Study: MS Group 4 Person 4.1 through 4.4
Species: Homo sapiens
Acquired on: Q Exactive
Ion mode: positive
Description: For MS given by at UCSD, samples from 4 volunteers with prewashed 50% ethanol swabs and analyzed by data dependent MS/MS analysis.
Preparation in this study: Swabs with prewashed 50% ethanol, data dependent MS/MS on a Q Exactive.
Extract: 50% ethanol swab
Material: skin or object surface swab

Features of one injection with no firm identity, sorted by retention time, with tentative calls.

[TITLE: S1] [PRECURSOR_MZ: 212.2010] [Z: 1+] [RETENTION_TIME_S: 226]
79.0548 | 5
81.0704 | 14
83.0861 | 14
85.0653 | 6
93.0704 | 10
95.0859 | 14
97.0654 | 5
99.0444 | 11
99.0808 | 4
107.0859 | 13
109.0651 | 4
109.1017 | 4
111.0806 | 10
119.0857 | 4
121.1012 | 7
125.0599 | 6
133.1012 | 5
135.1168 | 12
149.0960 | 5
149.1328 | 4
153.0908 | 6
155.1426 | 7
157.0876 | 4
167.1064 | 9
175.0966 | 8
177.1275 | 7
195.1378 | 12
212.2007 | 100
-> Composition C13H26NO+; not identified further.

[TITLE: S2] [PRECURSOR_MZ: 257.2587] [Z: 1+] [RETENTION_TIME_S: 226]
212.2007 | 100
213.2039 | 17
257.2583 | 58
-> Likely N-[3-(dimethylamino)propyl]decanamide, CCCCCCCCCC(=O)NCCCN(C)C (C15H32N2O, [M+H]+). Class: Fatty Acyls. Confidence 0.79.
Possible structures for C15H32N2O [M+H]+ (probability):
  N-[3-(dimethylamino)propyl]decanamide, CCCCCCCCCC(=O)NCCCN(C)C: 0.79
  not listed: 0.21
Fragment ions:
  212.2007 C13H26NO+ (loss of C2H7N)
  257.2583 precursor

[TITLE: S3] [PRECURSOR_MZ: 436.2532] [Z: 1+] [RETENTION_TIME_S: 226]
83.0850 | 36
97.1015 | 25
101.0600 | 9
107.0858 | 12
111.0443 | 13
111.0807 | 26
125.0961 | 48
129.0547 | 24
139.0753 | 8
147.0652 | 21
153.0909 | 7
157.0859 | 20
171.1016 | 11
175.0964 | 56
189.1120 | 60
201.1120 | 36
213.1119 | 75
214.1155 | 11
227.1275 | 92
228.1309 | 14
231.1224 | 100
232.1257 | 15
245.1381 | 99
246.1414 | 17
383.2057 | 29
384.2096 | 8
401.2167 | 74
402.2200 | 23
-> Best ion formula, uncertain: C20H38NO9+.
Fragment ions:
  83.0850 C6H11+
  97.1015 C7H13+
  101.0600 C5H9O2+
  107.0858 C8H11+
  111.0443 C6H7O2+
  111.0807 C7H11O+
  125.0961 C8H13O+
  129.0547 C6H9O3+
  139.0753 C8H11O2+
  147.0652 C6H11O4+
  153.0909 C9H13O2+
  157.0859 C8H13O3+
  171.1016 C9H15O3+
  175.0964 C8H15O4+
  189.1120 C9H17O4+
  201.1120 C10H17O4+
  213.1119 C11H17O4+
  227.1275 C12H19O4+
  231.1224 C11H19O5+
  245.1381 C12H21O5+
  383.2057 C20H31O7+ (loss of 2 H2O + NH3)
  401.2167 C20H33O8+ (loss of H2O + NH3)

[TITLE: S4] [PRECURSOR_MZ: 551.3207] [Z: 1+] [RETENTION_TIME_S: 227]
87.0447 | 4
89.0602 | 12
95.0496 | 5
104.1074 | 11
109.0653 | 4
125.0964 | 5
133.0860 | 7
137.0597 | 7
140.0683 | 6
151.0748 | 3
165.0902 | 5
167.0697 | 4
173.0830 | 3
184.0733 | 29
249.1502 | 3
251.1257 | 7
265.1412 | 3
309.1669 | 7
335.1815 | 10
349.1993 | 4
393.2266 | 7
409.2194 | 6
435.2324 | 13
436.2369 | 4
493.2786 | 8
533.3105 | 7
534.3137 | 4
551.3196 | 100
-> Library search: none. No formula scored well. Losses from the precursor: H2O to 533.3105. Low-mass fragments fit 133.0860 C6H13O3+, 125.0964 C8H13O+, 109.0653 C7H9O+, 104.1074 C5H14NO+, 95.0496 C6H7O+, 89.0602 C4H9O2+, 87.0447 C4H7O2+.

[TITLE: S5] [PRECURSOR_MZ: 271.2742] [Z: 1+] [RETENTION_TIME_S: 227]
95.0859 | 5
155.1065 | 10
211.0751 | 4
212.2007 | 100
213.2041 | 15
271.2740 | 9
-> C16H35N2O+; most likely C16H35N2O as [M]+. No structure assigned. Confidence 0.87.
Possible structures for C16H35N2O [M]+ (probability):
  3-(decanoylamino)propyl-trimethylazanium, CCCCCCCCCC(=O)NCCC[N+](C)(C)C: 0.35
  not listed: 0.65
Fragment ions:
  95.0859 C7H11+
  212.2007 C13H26NO+ (loss of C3H9N)
  271.2740 precursor

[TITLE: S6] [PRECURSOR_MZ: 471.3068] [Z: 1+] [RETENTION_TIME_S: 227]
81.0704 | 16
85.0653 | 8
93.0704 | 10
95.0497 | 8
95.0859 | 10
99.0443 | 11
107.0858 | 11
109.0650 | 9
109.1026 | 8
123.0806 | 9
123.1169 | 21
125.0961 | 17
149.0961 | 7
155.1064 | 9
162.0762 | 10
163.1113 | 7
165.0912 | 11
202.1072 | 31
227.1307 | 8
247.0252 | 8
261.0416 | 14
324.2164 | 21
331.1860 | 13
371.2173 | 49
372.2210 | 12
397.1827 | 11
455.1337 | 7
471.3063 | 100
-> Best ion formula, uncertain: C24H43N2O7+. A better scan would help confirm this. Confidence 0.73.
Fragment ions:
  81.0704 C6H9+
  85.0653 C5H9O+
  93.0704 C7H9+
  95.0497 C6H7O+
  95.0859 C7H11+
  99.0443 C5H7O2+
  107.0858 C8H11+
  109.0650 C7H9O+
  123.0806 C8H11O+
  123.1169 C9H15+
  125.0961 C8H13O+
  149.0961 C10H13O+
  155.1064 C9H15O2+
  162.0762 C6H12NO4+
  163.1113 C11H15O+
  165.0912 C10H13O2+
  202.1072 C9H16NO4+
  227.1307 C15H17NO+•
  324.2164 C18H30NO4+
  331.1860 C15H27N2O6+
  371.2173 C18H31N2O6+
  471.3063 precursor

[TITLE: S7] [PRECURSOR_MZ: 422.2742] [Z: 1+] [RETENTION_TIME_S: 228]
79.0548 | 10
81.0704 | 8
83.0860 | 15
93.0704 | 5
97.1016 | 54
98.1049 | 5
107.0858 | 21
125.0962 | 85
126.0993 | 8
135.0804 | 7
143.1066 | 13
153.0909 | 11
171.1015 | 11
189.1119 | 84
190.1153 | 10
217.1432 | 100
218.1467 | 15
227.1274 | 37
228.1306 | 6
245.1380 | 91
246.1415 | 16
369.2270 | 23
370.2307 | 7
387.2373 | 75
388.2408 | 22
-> Best ion formula, uncertain: C20H40NO8+.
Fragment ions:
  79.0548 C6H7+
  81.0704 C6H9+
  83.0860 C6H11+
  93.0704 C7H9+
  97.1016 C7H13+
  107.0858 C8H11+
  125.0962 C8H13O+
  135.0804 C9H11O+
  143.1066 C8H15O2+
  153.0909 C9H13O2+
  171.1015 C9H15O3+
  189.1119 C9H17O4+
  217.1432 C11H21O4+
  227.1274 C12H19O4+
  245.1380 C12H21O5+
  369.2270 C20H33O6+ (loss of 2 H2O + NH3)
  387.2373 C20H35O7+ (loss of H2O + NH3)

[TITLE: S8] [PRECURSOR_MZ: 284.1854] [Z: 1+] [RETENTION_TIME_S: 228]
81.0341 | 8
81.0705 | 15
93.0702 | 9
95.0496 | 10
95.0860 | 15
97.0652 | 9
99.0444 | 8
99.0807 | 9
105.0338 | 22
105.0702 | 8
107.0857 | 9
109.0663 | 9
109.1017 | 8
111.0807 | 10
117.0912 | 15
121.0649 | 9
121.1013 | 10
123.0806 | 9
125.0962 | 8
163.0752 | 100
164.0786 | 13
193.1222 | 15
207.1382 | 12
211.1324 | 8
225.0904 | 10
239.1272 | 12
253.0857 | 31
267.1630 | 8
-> Best ion formula, uncertain: C15H26NO4+. Some main peaks are unassigned, so the spectrum may be mixed.

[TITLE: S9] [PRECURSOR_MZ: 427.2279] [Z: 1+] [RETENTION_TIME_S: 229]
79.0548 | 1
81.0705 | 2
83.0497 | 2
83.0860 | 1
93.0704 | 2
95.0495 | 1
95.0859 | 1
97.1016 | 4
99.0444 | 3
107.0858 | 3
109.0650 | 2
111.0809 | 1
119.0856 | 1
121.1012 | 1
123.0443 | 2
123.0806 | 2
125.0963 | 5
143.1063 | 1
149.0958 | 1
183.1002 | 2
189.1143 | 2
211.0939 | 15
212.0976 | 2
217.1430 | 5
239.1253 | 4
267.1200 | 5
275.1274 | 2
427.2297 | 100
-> Best ion formula, uncertain: C20H36NaO8+.
Fragment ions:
  79.0548 C6H7+
  81.0705 C6H9+
  83.0497 C5H7O+
  83.0860 C6H11+
  93.0704 C7H9+
  95.0495 C6H7O+
  95.0859 C7H11+
  97.1016 C7H13+
  99.0444 C5H7O2+
  107.0858 C8H11+
  109.0650 C7H9O+
  111.0809 C7H11O+
  119.0856 C9H11+
  121.1012 C9H13+
  123.0443 C7H7O2+
  123.0806 C8H11O+
  125.0963 C8H13O+
  143.1063 C8H15O2+
  149.0958 C10H13O+
  183.1002 C8H16NaO3+
  211.0939 C9H16NaO4+
  217.1430 C11H21O4+
  239.1253 C11H20NaO4+
  267.1200 C12H20NaO5+
  427.2297 precursor

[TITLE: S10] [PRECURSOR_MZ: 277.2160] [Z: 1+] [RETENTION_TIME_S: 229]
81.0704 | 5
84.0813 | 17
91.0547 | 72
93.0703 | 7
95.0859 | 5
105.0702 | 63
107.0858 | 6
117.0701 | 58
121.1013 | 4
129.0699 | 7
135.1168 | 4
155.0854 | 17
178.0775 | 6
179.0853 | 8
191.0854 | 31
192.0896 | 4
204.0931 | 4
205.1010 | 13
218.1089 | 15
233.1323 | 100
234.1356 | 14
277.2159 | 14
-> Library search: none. No formula scored well. Low-mass fragments fit 117.0701 C9H9+, 107.0858 C8H11+, 105.0702 C8H9+, 93.0703 C7H9+, 91.0547 C7H7+, 84.0813 C5H10N+.

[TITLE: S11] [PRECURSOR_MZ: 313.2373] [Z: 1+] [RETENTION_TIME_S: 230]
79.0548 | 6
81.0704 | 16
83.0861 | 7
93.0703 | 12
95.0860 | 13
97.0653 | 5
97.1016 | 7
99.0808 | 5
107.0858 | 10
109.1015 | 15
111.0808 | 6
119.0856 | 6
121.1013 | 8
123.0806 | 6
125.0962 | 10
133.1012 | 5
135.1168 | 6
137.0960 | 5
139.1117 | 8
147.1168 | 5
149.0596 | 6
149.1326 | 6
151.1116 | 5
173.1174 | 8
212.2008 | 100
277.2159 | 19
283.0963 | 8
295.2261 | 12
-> C18H33O4+; most likely C18H32O4 as [M+H]+. No structure assigned. Some main peaks are unassigned, so the spectrum may be mixed.

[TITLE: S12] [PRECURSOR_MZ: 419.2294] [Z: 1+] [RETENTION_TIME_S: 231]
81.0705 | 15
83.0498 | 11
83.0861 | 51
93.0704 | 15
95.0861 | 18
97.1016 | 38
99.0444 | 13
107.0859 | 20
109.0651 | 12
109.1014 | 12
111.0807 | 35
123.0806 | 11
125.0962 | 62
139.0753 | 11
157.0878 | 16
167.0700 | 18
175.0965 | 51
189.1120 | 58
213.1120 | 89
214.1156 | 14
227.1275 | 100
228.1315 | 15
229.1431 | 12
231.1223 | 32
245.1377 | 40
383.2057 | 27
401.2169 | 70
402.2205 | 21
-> Best ion formula, uncertain: C20H35O9+.
Fragment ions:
  81.0705 C6H9+
  83.0498 C5H7O+
  83.0861 C6H11+
  93.0704 C7H9+
  95.0861 C7H11+
  97.1016 C7H13+
  99.0444 C5H7O2+
  107.0859 C8H11+
  109.0651 C7H9O+
  109.1014 C8H13+
  111.0807 C7H11O+
  123.0806 C8H11O+
  125.0962 C8H13O+
  139.0753 C8H11O2+
  167.0700 C9H11O3+
  175.0965 C8H15O4+
  189.1120 C9H17O4+
  213.1120 C11H17O4+
  227.1275 C12H19O4+
  229.1431 C12H21O4+
  231.1223 C11H19O5+
  245.1377 C12H21O5+
  383.2057 C20H31O7+ (loss of 2 H2O)
  401.2169 C20H33O8+ (loss of H2O)

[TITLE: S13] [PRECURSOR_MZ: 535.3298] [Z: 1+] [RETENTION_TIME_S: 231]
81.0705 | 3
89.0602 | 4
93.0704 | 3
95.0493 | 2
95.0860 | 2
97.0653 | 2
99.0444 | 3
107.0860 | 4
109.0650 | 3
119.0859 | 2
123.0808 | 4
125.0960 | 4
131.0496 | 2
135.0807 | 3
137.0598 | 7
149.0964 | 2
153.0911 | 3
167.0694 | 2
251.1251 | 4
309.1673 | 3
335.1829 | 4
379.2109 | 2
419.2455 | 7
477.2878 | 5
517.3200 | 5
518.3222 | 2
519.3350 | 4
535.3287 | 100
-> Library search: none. No formula scored well. Losses from the precursor: H2O to 517.3200. Low-mass fragments fit 149.0964 C10H13O+, 135.0807 C9H11O+, 125.0960 C8H13O+, 123.0808 C8H11O+, 119.0859 C9H11+, 109.0650 C7H9O+, 107.0860 C8H11+, 99.0444 C5H7O2+, 97.0653 C6H9O+, 95.0860 C7H11+, 95.0493 C6H7O+, 93.0704 C7H9+, 89.0602 C4H9O2+, 81.0705 C6H9+.

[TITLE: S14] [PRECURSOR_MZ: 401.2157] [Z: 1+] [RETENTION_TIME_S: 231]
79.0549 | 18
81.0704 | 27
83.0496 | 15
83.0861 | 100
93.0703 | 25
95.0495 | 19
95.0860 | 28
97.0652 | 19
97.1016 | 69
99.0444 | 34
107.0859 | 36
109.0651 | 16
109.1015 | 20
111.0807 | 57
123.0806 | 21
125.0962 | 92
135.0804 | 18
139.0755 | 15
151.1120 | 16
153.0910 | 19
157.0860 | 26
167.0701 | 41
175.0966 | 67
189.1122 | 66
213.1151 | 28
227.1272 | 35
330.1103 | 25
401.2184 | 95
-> Best ion formula, uncertain: C20H33O8+. This ion alone may not settle the call. Confidence 0.79.
Fragment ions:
  79.0549 C6H7+
  81.0704 C6H9+
  83.0496 C5H7O+
  83.0861 C6H11+
  93.0703 C7H9+
  95.0495 C6H7O+
  95.0860 C7H11+
  97.0652 C6H9O+
  97.1016 C7H13+
  99.0444 C5H7O2+
  107.0859 C8H11+
  109.0651 C7H9O+
  109.1015 C8H13+
  111.0807 C7H11O+
  123.0806 C8H11O+
  125.0962 C8H13O+
  135.0804 C9H11O+
  139.0755 C8H11O2+
  151.1120 C10H15O+
  153.0910 C9H13O2+
  157.0860 C8H13O3+
  167.0701 C9H11O3+
  175.0966 C8H15O4+
  189.1122 C9H17O4+
  227.1272 C12H19O4+
  401.2184 precursor

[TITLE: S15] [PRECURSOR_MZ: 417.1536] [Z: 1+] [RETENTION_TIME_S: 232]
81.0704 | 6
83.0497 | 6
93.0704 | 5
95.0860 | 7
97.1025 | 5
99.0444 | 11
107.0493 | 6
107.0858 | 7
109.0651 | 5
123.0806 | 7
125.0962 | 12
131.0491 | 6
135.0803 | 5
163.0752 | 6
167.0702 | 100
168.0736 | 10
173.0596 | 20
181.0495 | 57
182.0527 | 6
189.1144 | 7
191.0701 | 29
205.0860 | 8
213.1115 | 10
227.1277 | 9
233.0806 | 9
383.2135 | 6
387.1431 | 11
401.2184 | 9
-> [M+H-H2O]+ of C22H26O9; best candidate, uncertain: Ciwujiatone, COc1cc(C(=O)C2COC(c3cc(OC)c(O)c(OC)c3)C2CO)cc(OC)c1O. Class: Furanoid lignans. Confidence 0.54.
Possible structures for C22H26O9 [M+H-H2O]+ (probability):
  Ciwujiatone, COc1cc(C(=O)C2COC(c3cc(OC)c(O)c(OC)c3)C2CO)cc(OC)c1O: 0.54
  COc1cc(C2OCC3C2COC3(O)c2cc(OC)c(O)c(OC)c2)cc(OC)c1O (in silico): 0.03
  not listed: 0.43
Fragment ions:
  81.0704 C6H9+
  83.0497 C5H7O+
  93.0704 C7H9+
  95.0860 C7H11+
  99.0444 C5H7O2+
  107.0493 C7H7O+
  107.0858 C8H11+
  109.0651 C7H9O+
  123.0806 C8H11O+
  125.0962 C8H13O+
  131.0491 C9H7O+
  135.0803 C9H11O+
  163.0752 C10H11O2+
  167.0702 C9H11O3+
  173.0596 C11H9O2+
  181.0495 C9H9O4+
  191.0701 C11H11O3+
  205.0860 C12H13O3+
  213.1115 C11H17O4+
  227.1277 C12H19O4+
  233.0806 C13H13O4+
  387.1431 C21H23O7+ (loss of CH2O)

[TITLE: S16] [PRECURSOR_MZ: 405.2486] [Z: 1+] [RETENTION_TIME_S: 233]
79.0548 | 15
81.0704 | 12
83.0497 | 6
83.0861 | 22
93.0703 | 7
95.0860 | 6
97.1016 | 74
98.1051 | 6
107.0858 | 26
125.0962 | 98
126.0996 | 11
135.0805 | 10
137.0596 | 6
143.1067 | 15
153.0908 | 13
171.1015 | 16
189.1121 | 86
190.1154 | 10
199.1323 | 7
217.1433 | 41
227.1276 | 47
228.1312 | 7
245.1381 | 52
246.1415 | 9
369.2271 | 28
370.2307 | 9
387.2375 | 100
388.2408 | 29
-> Best ion formula, uncertain: C20H37O8+.
Fragment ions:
  79.0548 C6H7+
  81.0704 C6H9+
  83.0497 C5H7O+
  83.0861 C6H11+
  93.0703 C7H9+
  95.0860 C7H11+
  97.1016 C7H13+
  107.0858 C8H11+
  125.0962 C8H13O+
  135.0805 C9H11O+
  137.0596 C8H9O2+
  143.1067 C8H15O2+
  153.0908 C9H13O2+
  171.1015 C9H15O3+
  189.1121 C9H17O4+
  199.1323 C11H19O3+
  217.1433 C11H21O4+
  227.1276 C12H19O4+
  245.1381 C12H21O5+
  369.2271 C20H33O6+ (loss of 2 H2O)
  387.2375 C20H35O7+ (loss of H2O)

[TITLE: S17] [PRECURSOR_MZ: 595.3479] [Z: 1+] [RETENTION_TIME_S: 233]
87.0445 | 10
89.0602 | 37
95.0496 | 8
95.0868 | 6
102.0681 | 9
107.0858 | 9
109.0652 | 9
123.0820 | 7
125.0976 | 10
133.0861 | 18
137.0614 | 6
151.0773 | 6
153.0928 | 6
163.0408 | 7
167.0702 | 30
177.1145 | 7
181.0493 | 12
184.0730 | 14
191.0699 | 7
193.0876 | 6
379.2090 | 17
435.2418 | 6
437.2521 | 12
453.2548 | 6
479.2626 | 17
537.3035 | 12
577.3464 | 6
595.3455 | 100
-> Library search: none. No formula scored well. Low-mass fragments fit 133.0861 C6H13O3+, 109.0652 C7H9O+, 107.0858 C8H11+, 95.0496 C6H7O+, 89.0602 C4H9O2+, 87.0445 C4H7O2+.

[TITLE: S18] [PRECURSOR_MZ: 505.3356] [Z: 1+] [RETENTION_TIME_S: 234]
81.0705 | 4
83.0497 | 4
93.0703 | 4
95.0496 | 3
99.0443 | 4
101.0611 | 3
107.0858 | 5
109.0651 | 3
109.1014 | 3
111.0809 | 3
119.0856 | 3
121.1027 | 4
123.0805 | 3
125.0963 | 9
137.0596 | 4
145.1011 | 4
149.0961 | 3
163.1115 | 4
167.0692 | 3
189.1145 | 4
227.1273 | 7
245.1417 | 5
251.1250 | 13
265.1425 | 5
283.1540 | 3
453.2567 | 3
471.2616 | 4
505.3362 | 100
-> Best ion formula, uncertain: C24H50NaO9+. This ion alone may not settle the call. Confidence 0.62.
Fragment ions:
  81.0705 C6H9+
  83.0497 C5H7O+
  93.0703 C7H9+
  95.0496 C6H7O+
  99.0443 C5H7O2+
  107.0858 C8H11+
  109.0651 C7H9O+
  109.1014 C8H13+
  111.0809 C7H11O+
  119.0856 C9H11+
  123.0805 C8H11O+
  125.0963 C8H13O+
  137.0596 C8H9O2+
  145.1011 C11H13+
  149.0961 C10H13O+
  163.1115 C11H15O+
  227.1273 C12H19O4+
  505.3362 precursor

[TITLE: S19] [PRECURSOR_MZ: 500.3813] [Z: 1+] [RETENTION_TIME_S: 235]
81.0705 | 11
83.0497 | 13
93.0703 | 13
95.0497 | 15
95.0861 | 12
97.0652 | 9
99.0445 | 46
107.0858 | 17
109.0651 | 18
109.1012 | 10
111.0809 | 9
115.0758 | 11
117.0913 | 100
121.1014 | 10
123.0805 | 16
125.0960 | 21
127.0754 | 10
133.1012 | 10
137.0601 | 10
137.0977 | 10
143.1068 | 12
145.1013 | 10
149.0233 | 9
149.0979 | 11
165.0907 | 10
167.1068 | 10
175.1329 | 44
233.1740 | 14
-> [M+NH4]+ of C24H50O9; a weak lead is PPG (8), CC(O)COC(C)COC(C)COC(C)COC(C)COC(C)COC(C)COC(C)CO or something close to it. Confidence 0.57.
Possible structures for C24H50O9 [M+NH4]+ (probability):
  PPG (8), CC(O)COC(C)COC(C)COC(C)COC(C)COC(C)COC(C)COC(C)CO: 0.22
  CC(O)COC(C)COC(C)COC(C)COCC(C)OCC(C)OCC(C)OCC(C)O: 0.04
  OCCCOCCCOCCCOCCCOCCCOCCCOCCCOCCCO: 0.03
  not listed: 0.71
Fragment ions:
  81.0705 C6H9+
  83.0497 C5H7O+
  93.0703 C7H9+
  95.0497 C6H7O+
  95.0861 C7H11+
  97.0652 C6H9O+
  99.0445 C5H7O2+
  107.0858 C8H11+
  109.0651 C7H9O+
  109.1012 C8H13+
  111.0809 C7H11O+
  115.0758 C6H11O2+
  117.0913 C6H13O2+
  121.1014 C9H13+
  123.0805 C8H11O+
  125.0960 C8H13O+
  127.0754 C7H11O2+
  133.1012 C10H13+
  137.0601 C8H9O2+
  143.1068 C8H15O2+
  145.1013 C11H13+
  149.0233 C8H5O3+
  165.0907 C10H13O2+
  167.1068 C10H15O2+
  175.1329 C9H19O3+
  233.1740 C12H25O4+
